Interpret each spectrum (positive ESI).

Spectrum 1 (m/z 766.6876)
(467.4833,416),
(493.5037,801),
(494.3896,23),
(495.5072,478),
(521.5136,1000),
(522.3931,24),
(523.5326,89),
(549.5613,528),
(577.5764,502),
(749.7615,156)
Composition C47H92NO6+; not identified further. A better scan would help confirm this. RT = 4057 s

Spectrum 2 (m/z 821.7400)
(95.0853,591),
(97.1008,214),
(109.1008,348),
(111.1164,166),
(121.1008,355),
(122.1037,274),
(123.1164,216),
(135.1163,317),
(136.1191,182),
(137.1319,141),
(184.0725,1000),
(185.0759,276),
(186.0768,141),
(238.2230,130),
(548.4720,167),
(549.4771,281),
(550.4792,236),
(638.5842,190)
Fragments with one fitting formula: 137.1319 C10H17+, 135.1163 C10H15+, 123.1164 C9H15+, 121.1008 C9H13+, 111.1164 C8H15+, 109.1008 C8H13+, 97.1008 C7H13+, 95.0853 C7H11+. RT = 4064 s

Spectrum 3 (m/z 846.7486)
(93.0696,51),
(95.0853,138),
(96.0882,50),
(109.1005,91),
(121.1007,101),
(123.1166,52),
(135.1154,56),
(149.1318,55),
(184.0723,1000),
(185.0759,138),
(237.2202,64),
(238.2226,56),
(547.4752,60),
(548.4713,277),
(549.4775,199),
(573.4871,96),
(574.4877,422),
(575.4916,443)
Fragments with one fitting formula: 149.1318 C11H17+, 123.1166 C9H15+, 121.1007 C9H13+, 109.1005 C8H13+, 95.0853 C7H11+, 93.0696 C7H9+. RT = 4072 s

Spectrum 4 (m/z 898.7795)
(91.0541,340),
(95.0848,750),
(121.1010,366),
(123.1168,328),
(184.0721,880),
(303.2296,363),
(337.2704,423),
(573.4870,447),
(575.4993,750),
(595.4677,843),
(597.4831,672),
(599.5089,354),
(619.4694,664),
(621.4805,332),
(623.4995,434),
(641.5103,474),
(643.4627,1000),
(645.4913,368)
Fragments with one fitting formula: 123.1168 C9H15+, 121.1010 C9H13+, 95.0848 C7H11+, 91.0541 C7H7+. Commonly read as 91.0541 (benzyl or tropylium), though other structures fit. RT = 4090 s

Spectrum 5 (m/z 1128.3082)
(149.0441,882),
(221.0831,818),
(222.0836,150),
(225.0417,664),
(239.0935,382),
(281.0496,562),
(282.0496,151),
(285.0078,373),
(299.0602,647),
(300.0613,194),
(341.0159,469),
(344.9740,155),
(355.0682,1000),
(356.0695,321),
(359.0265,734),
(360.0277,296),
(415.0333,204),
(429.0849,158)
Fragments with one fitting formula: 149.0441 C5H9O5+. RT = 4094 s

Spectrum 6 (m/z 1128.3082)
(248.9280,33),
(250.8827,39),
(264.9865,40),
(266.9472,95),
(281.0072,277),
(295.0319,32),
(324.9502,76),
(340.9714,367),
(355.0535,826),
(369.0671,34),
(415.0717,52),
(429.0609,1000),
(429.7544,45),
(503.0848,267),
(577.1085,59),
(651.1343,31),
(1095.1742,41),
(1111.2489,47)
Likely siloxane background ion. A better scan would help confirm this. RT = 4095 s

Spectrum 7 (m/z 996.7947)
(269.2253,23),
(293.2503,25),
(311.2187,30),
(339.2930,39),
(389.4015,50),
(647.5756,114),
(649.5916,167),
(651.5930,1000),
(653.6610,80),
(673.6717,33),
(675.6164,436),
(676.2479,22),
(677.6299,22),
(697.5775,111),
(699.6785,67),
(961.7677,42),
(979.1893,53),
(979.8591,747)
Ion formula probably C65H106NO6+. RT = 4105 s.
Peak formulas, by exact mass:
- 647.5756 = C45H75O2+
- 649.5916 = C45H77O2+
- 651.5930 = C44H77NO2+•
- 697.5775 = C48H75NO2+•
- 699.6785 = C51H87+

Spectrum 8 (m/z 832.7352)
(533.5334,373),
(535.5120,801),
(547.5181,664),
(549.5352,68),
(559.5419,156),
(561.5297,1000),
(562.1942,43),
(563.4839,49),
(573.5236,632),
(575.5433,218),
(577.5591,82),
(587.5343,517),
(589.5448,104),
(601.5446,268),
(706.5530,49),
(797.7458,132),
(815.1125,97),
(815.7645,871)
Ion formula probably C52H98NO6+. RT = 4107 s

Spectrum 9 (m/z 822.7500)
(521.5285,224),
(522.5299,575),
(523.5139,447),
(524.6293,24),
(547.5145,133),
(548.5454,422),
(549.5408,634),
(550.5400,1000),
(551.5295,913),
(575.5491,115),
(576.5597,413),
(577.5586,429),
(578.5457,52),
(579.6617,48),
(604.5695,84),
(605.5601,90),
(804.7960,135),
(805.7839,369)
Ion formula probably C51H100NO6+. RT = 4125 s

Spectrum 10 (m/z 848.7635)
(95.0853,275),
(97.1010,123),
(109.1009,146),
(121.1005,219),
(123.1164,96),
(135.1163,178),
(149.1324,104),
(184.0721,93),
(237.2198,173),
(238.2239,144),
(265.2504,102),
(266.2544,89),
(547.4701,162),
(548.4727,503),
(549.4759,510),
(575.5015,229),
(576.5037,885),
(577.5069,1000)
Composition C53H102NO6+; not identified further. RT = 4125 s

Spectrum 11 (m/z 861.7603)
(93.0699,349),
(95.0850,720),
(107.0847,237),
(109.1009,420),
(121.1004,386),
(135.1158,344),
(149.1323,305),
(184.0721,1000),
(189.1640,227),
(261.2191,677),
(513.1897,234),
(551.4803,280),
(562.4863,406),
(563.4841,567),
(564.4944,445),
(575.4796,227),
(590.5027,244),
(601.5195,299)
Fragments with one fitting formula: 149.1323 C11H17+, 135.1158 C10H15+, 121.1004 C9H13+, 109.1009 C8H13+, 107.0847 C8H11+, 95.0850 C7H11+, 93.0699 C7H9+. RT = 4125 s

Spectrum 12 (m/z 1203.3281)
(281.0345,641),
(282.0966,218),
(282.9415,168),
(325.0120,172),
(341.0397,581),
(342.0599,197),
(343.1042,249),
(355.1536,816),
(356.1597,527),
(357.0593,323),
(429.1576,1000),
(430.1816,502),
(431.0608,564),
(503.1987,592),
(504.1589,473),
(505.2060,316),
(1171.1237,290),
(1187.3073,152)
Likely siloxane background ion. A better scan would help confirm this. RT = 4133 s

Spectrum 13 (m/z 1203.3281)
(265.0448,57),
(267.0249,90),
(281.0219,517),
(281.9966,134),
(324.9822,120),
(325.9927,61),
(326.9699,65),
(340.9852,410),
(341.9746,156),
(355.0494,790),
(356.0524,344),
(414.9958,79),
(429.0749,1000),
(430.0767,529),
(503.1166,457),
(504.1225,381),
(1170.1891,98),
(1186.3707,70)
Likely siloxane background ion. A better scan would help confirm this. RT = 4133 s

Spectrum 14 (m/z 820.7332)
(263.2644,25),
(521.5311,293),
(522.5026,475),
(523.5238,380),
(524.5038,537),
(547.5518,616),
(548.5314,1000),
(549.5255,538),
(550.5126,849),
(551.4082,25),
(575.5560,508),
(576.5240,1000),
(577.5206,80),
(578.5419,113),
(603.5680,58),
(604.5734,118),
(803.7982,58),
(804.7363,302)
Ion formula probably C51H98NO6+. RT = 4135 s

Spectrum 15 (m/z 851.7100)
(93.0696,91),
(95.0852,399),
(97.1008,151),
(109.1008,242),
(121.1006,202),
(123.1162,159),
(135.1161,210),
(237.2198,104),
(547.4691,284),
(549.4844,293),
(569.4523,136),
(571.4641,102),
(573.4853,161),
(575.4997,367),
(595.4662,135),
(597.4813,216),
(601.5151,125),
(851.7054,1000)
Fragments with one fitting formula: 135.1161 C10H15+, 123.1162 C9H15+, 121.1006 C9H13+, 109.1008 C8H13+, 97.1008 C7H13+, 95.0852 C7H11+, 93.0696 C7H9+. RT = 4136 s

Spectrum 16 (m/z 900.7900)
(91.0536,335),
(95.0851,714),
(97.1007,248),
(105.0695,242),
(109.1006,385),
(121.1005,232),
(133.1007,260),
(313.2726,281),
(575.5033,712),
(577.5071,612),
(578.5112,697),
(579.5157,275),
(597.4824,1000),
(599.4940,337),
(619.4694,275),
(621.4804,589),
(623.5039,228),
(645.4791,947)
Ion formula probably C57H104NO6+. What was isolated is the M+2 isotope of that ion. RT = 4138 s

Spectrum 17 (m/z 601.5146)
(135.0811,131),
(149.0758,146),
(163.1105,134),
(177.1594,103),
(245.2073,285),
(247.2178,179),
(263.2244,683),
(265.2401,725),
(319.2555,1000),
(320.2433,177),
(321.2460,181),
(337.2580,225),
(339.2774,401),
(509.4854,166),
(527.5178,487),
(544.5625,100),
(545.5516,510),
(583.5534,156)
Ion formula probably C39H69O4+. A better scan would help confirm this. Some main peaks are unassigned, so the spectrum may be mixed. RT = 4149 s

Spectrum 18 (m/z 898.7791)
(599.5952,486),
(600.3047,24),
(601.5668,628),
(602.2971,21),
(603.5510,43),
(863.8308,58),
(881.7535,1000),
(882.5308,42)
Likely formula C57H100O6 ([M+NH4]+, ion C57H104NO6+). RT = 4150 s.
Peak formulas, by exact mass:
- 599.5952 = C38H79O4+
- 603.5510 = C36H75O6+
- 881.7535 = C57H101O6+ (NH3 lost)

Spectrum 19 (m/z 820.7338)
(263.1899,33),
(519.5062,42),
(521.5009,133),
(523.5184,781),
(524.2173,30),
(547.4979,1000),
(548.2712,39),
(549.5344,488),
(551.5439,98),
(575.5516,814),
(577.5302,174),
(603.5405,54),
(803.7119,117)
Ion formula probably C51H98NO6+. A better scan would help confirm this. RT = 4151 s

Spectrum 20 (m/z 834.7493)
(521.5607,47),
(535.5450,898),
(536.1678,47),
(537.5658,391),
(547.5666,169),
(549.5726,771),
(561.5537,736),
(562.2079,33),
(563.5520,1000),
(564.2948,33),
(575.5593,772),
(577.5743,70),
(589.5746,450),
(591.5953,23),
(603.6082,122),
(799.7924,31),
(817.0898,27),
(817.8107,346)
Ion formula probably C52H100NO6+. RT = 4156 s

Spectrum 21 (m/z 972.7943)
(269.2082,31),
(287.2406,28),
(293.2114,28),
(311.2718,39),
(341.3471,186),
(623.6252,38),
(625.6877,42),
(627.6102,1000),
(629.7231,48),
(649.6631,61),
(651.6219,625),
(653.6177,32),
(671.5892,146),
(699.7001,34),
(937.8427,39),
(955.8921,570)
Composition C63H106NO6+; not identified further. A better scan would help confirm this. RT = 4157 s

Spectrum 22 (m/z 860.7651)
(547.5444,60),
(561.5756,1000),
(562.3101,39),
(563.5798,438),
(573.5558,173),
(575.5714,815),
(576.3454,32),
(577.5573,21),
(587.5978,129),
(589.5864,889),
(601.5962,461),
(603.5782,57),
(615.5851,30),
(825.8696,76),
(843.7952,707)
Composition C54H102NO6+; not identified further. A better scan would help confirm this. RT = 4160 s

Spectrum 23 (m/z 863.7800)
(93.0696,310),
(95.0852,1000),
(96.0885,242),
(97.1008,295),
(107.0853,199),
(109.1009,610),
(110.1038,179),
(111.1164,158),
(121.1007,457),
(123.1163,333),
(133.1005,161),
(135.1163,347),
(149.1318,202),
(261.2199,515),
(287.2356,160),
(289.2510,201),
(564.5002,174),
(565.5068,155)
Fragments with one fitting formula: 149.1318 C11H17+, 135.1163 C10H15+, 133.1005 C10H13+, 123.1163 C9H15+, 121.1007 C9H13+, 111.1164 C8H15+, 109.1009 C8H13+, 107.0853 C8H11+, 97.1008 C7H13+, 95.0852 C7H11+, 93.0696 C7H9+. RT = 4175 s

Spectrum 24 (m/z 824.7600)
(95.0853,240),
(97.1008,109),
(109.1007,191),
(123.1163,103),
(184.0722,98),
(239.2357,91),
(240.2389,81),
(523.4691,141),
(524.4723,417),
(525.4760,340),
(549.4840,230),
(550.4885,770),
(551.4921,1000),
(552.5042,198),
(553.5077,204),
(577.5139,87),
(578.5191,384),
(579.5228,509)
Ion formula probably C51H100NO6+. What was isolated is the M+2 isotope of that ion. RT = 4177 s

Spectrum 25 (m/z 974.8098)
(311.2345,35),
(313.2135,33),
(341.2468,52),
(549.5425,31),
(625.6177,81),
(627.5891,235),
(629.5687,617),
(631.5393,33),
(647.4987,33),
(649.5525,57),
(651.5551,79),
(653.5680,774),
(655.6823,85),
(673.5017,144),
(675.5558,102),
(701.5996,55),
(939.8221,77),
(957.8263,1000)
Ion formula probably C63H108NO6+. RT = 4178 s.
Peak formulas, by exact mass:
- 341.2468 = C23H33O2+
- 627.5891 = C39H79O5+
- 629.5687 = C38H77O6+
- 649.5525 = C44H73O3+
- 653.5680 = C40H77O6+
- 673.5017 = C44H67NO4+•
- 675.5558 = C45H73NO3+•

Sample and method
Species: Mus musculus
Instrument: LTQ Orbitrap Velos
Preparation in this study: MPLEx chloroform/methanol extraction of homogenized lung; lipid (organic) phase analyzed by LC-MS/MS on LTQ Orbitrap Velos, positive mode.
Material: lung
Method: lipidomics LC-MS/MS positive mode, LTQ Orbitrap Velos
Time: 4 days
Title: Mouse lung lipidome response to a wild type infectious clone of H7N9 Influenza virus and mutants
